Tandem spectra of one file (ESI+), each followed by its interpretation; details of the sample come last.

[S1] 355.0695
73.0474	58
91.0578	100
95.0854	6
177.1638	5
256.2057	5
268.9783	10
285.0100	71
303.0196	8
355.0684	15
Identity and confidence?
Reads as siloxane background ion. Observed at 13.8 min.

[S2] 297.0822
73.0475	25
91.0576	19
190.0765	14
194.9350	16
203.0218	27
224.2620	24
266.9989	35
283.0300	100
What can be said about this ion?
Probably not a sample metabolite as such: iron adduct ion, FeC10H25O4S+. Observed at 13.6 min.

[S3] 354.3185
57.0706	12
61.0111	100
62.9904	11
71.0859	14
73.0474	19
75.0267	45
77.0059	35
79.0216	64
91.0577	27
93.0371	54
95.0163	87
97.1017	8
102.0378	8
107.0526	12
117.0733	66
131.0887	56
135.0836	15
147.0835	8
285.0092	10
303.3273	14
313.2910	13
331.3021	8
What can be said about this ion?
Small ions: 97.1017 C7H13+, 71.0859 C5H11+. No confident formula. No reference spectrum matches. Observed at 13.5 min.

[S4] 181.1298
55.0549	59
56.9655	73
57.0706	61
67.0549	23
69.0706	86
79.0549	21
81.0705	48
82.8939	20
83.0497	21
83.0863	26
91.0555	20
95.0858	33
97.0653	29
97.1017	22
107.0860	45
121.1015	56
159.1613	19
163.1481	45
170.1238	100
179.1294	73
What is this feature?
Small ions: 97.1017 C7H13+. No confident formula. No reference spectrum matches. Observed at 12.6 min.

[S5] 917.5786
465.2286	14
479.2437	14
480.2510	5	C27H34N3O5+
491.2021	8	C36H27O2+
493.2605	7
503.2448	33
519.2404	5	C32H31N4O3+
521.2549	11
537.2490	11	C29H35N3O7+•
547.2344	8	C33H31N4O4+
551.2653	100	C33H35N4O4+
552.2732	34	C33H36N4O4+•
565.2446	25	C33H33N4O5+
579.2594	33
589.2432	4
606.2475	4
607.2549	12	C35H35N4O6+
621.2698	13
639.2812	34	C36H39N4O7+
830.5668	6
885.5511	6
917.5761	6	C56H77N4O7+ precursor
What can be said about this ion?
Ion formula probably C56H77N4O7+. Observed at 13.4 min.
Possible structures for C56H76N4O7 [M+H]+ (probability): C=Cc1c(C)c2cc3nc(c4c5nc(cc6[nH]c(cc1[nH]2)c(C)c6CC)C(C)=C5C(=O)OC4(OC)C(=O)OC)C(CCC(=O)OCC=C(C)CCCC(C)CCCC(C)CCCC(C)C)C3C (0.27); C=Cc1c2[nH]c(c1C)C=C1N=C(C(=C(O)C(=O)OC)C3=NC(=CC4=NC(=C2)C(C)=C4CC)C(C)=C3C(=O)OC)C(CCC(=O)OCC=C(C)CCCC(C)CCCC(C)CCCC(C)C)C1C (0.04); not listed (0.69)

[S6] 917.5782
465.2283	22
479.2432	16	C29H35O6+
480.2522	5
491.2009	8	C36H27O2+
493.2606	8
501.2312	5
503.2446	42
519.2385	6
521.2544	13
537.2486	12	C29H35N3O7+•
547.2328	10	C30H33N3O7+•
551.2651	100	C33H35N4O4+
552.2728	31	C30H38N3O7+
565.2441	32	C33H33N4O5+
579.2596	37	C34H35N4O5+
606.2474	6
607.2545	12
621.2690	15
639.2811	40	C36H39N4O7+
830.5652	7
885.5534	6	C55H73N4O6+
917.5782	9	C56H77N4O7+ precursor
What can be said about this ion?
Ion formula probably C56H77N4O7+. Observed at 13.8 min.
Possible structures for C56H76N4O7 [M+H]+ (probability): C=Cc1c(C)c2cc3nc(c4c5nc(cc6[nH]c(cc1[nH]2)c(C)c6CC)C(C)=C5C(=O)OC4(OC)C(=O)OC)C(CCC(=O)OCC=C(C)CCCC(C)CCCC(C)CCCC(C)C)C3C (0.27); C=Cc1c2[nH]c(c1C)C=C1N=C(C(=C(O)C(=O)OC)C3=NC(=CC4=NC(=C2)C(C)=C4CC)C(C)=C3C(=O)OC)C(CCC(=O)OCC=C(C)CCCC(C)CCCC(C)CCCC(C)C)C1C (0.04); not listed (0.69)

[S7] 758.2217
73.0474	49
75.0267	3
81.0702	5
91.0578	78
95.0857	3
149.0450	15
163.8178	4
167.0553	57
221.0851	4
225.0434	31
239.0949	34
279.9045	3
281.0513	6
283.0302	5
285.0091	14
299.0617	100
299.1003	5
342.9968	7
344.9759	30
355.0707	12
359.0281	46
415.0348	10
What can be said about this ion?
Reads as siloxane background ion. Observed at 13.0 min.

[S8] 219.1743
82.9456	5
93.0697	4	C7H9+
95.9253	3
121.1021	5	C9H13+
134.8213	4
203.1425	23	C14H19O+
217.1325	18
219.1742	100	C15H23O+ precursor
What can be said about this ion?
Ion C15H23O+, likely [M+H]+ of C15H22O; structure open. Class: Prenol lipids. Observed at 13.7 min.
Possible structures for C15H22O [M+H]+ (probability): Turmerone, CC(C)=CC(=O)CC(C)C1=CCC(C)=CC1 (0.17); Curlone, C=C1C=CC(C(C)CC(=O)C=C(C)C)CC1 (0.03); C=C(C)C1(CCC=C=O)CCC(C)=CC1C (0.03); not listed (0.77)

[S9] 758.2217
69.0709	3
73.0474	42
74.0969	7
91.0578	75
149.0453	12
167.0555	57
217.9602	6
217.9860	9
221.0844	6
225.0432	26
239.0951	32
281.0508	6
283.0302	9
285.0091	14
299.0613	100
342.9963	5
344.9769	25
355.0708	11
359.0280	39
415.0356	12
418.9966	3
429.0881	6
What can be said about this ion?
Reads as siloxane background ion. Observed at 13.8 min.

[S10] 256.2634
57.0706	11	C4H9+
64.0677	1
69.0703	2	C5H9+
71.0861	4	C5H11+
74.0609	5	C3H8NO+
83.0861	2	C6H11+
85.1016	2	C6H13+
88.0762	17	C4H10NO+
102.0917	9	C5H12NO+
108.1141	1
116.1072	2	C6H14NO+
130.1227	1	C7H16NO+
190.2446	1
193.0970	1
193.8051	1
256.2635	100	C16H34NO+ precursor
What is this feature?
Likely Palmitamide, CCCCCCCCCCCCCCCC(N)=O or a close isomer (C16H33NO, [M+H]+). Class: Fatty Acyls. Observed at 12.6 min.
Possible structures for C16H33NO [M+H]+ (probability): Palmitamide, CCCCCCCCCCCCCCCC(N)=O (0.87); not listed (0.13)

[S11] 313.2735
55.0550	13	C4H7+
57.0341	32	C3H5O+
57.0705	100	C4H9+
67.0549	16	C5H7+
69.0705	16	C5H9+
71.0861	73	C5H11+
81.0702	22	C6H9+
83.0859	18	C6H11+
85.1016	34	C6H13+
95.0859	38	C7H11+
97.1016	8	C7H13+
109.1015	16	C8H13+
132.9588	5
150.8619	5
224.2657	11
246.1669	6
257.2476	10	C16H33O2+
313.2744	58	C19H37O3+ precursor
Which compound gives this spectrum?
Likely the lipid MG 16:0 (C19H38O4, [M+H-H2O]+). Observed at 13.1 min.

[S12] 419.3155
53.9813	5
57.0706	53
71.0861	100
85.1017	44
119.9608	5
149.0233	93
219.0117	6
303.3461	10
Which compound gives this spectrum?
Small ions: 149.0233 C8H5O3+, 85.1017 C6H13+, 71.0861 C5H11+. No confident formula. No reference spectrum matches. Observed at 13.5 min.

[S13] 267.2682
51.9684	4
55.0549	23	C4H7+
57.0705	26	C4H9+
67.0549	22	C5H7+
69.0706	47	C5H9+
71.0498	11	C4H7O+
71.0862	16	C5H11+
81.0705	66	C6H9+
83.0861	54	C6H11+
85.1016	10	C6H13+
95.0860	100	C7H11+
97.1017	37	C7H13+
109.1015	57	C8H13+
111.1171	11	C8H15+
123.1169	22	C9H15+
137.1325	6	C10H17+
193.8216	4
226.2675	5
249.2569	6
267.2674	4	C18H35O+ precursor
Best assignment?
Ion formula C18H35O+; adduct and structure open. Class: Fatty Acyls. Observed at 12.7 min.

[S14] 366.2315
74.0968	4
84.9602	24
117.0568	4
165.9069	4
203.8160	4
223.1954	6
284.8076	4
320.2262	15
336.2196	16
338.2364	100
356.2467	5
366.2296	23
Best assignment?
Mass differences fit CO to 338.2364, CH2O2 to 320.2262. No confident formula. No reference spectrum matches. Observed at 12.6 min.

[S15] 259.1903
55.0548	17	C4H7+
57.0706	29	C4H9+
71.0861	34	C5H11+
83.0494	18	C5H7O+
101.0601	100	C5H9O2+
111.0444	64	C6H7O2+
129.0547	80	C6H9O3+
147.0649	45	C6H11O4+
What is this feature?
Likely Mono(2-ethylhexyl) adipate, CCCCC(CC)COC(=O)CCCCC(=O)O or a close isomer (C14H26O4, [M+H]+). Class: Fatty Acyls. Observed at 13.6 min.
Possible structures for C14H26O4 [M+H]+ (probability): Mono(2-ethylhexyl) adipate, CCCCC(CC)COC(=O)CCCCC(=O)O (0.40); Diisobutyl adipate, CC(C)COC(=O)CCCCC(=O)OCC(C)C (0.04); not listed (0.56)

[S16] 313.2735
55.0550	5	C4H7+
57.0341	37	C3H5O+
57.0706	100	C4H9+
67.0550	10	C5H7+
69.0706	18	C5H9+
71.0861	80	C5H11+
76.9274	5
81.0706	18	C6H9+
81.8927	5
83.0861	18	C6H11+
85.1018	45	C6H13+
95.0863	30	C7H11+
97.1014	9	C7H13+
109.1017	20	C8H13+
123.1169	7	C9H15+
162.1149	5
257.2471	7	C16H33O2+
290.2781	5
303.3311	9
313.2740	45	C19H37O3+ precursor
Which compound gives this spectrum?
Likely the lipid MG 16:0 (C19H38O4, [M+H-H2O]+). Observed at 13.6 min.

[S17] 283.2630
55.0549	14	C4H7+
57.0705	40	C4H9+
67.0551	16	C5H7+
69.0705	32	C5H9+
71.0862	18	C5H11+
71.9982	8
81.0703	32	C6H9+
83.0862	32	C6H11+
85.1017	8	C6H13+
95.0860	39	C7H11+
97.1016	18	C7H13+
107.0861	9	C8H11+
109.1014	25	C8H13+
111.1167	8	C8H15+
123.1173	9	C9H15+
135.1165	7	C10H15+
139.1113	9	C9H15O+
149.1317	9
267.0000	9
268.9776	100
269.0053	10
283.2614	7	C18H35O2+ precursor
Identity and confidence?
Ion formula C18H35O2+; adduct and structure open. Class: Fatty Acyls. Observed at 12.5 min.

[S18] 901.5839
303.3531	4
457.2376	4
459.2148	7
475.2094	15
485.2330	25	C31H33O5+
486.2020	7	C28H28N3O5+
502.2318	4
503.2424	17
513.2309	4
515.2439	26
521.2584	4
531.2393	67	C33H31N4O3+
548.2421	6
549.2505	15	C33H33N4O4+
559.2352	37	C34H31N4O4+
563.1716	5
563.2661	78	C34H35N4O4+
591.1486	3
591.2594	100
591.3664	4
622.2747	11
623.2880	33	C36H39N4O6+
What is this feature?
Ion C56H77N4O6+, likely [M+H]+ of C56H76N4O6; structure open. Class: Tetrapyrroles and derivatives. Observed at 12.8 min.

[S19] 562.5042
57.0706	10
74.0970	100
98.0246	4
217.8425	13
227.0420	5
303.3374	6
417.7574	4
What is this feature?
Small ions: 74.0970 C4H12N+. Tentative formulas, best first: C32H68NO6+ (score 0.48, explains 39%). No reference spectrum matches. Observed at 13.4 min.

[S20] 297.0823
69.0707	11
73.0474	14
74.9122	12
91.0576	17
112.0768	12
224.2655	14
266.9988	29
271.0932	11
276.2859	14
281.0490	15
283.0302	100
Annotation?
Probably not a sample metabolite as such: iron adduct ion, FeC10H25O4S+. Observed at 13.0 min.

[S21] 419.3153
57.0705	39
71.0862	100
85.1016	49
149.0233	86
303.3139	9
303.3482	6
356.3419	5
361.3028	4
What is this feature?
Small ions: 149.0233 C8H5O3+, 85.1016 C6H13+. No confident formula. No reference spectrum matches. Observed at 12.5 min.

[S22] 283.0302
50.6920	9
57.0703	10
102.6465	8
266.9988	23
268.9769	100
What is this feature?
Reads as inorganic or metal-containing ion. A better scan would help confirm this. Observed at 13.7 min.

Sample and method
Source: Calothrix sp. PCC 6303
Mass spectrometer: Q Exactive HF
Extract: solid phase extraction
Setting: shaking flask culture
Material: culture supernatant
Study: Non-targeted metabolomics with extracts of 20 cyanobacterial strains - contribution to microbeMASST
Keywords: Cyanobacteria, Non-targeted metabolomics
